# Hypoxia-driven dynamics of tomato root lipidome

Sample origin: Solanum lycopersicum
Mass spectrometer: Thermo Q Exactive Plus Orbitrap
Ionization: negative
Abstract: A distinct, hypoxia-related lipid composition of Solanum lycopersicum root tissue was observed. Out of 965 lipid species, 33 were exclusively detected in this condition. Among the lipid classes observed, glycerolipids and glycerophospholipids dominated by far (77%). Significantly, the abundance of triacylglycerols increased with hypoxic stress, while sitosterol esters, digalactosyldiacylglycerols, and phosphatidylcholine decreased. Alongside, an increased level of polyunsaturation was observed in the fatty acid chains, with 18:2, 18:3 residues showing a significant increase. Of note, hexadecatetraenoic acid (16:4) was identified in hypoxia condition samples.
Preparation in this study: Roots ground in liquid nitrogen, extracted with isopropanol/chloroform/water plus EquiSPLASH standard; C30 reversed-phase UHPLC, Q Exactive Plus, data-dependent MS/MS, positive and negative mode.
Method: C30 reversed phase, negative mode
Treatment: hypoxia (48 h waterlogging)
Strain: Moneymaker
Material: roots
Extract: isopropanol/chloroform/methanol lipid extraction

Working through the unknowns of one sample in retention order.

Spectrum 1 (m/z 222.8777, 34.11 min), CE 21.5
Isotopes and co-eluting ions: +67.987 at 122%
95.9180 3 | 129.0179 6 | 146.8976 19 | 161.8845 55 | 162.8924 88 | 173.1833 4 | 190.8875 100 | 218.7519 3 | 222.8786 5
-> Likely inorganic or metal-containing ion.

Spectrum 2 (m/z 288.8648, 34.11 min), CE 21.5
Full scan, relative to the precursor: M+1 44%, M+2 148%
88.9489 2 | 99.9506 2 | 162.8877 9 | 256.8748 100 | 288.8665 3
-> Likely inorganic or metal-containing ion.

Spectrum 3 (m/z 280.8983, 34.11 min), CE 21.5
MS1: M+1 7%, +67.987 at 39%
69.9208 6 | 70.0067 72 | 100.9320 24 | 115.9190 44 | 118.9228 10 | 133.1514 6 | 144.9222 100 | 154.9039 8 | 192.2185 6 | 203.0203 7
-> Likely inorganic or metal-containing ion.

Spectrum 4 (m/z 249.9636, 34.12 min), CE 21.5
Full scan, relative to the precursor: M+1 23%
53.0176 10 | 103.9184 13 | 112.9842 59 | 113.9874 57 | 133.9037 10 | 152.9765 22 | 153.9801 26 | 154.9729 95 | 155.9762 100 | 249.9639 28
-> Likely inorganic or metal-containing ion.

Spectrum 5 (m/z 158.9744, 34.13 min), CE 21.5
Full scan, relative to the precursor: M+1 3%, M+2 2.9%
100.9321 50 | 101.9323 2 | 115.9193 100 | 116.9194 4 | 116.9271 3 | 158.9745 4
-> Likely inorganic or metal-containing ion.

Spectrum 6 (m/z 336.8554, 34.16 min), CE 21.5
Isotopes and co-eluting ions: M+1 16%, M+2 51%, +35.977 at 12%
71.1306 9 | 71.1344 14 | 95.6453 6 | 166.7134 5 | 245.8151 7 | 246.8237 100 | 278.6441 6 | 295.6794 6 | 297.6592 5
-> Likely inorganic or metal-containing ion. This scan alone may not settle the call.

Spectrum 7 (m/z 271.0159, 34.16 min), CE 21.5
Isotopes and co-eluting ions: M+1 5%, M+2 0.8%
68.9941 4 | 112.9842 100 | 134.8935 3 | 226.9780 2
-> Likely inorganic or metal-containing ion.

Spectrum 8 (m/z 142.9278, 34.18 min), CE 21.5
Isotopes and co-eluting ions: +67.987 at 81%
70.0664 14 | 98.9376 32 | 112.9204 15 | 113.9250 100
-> Likely inorganic or metal-containing ion.
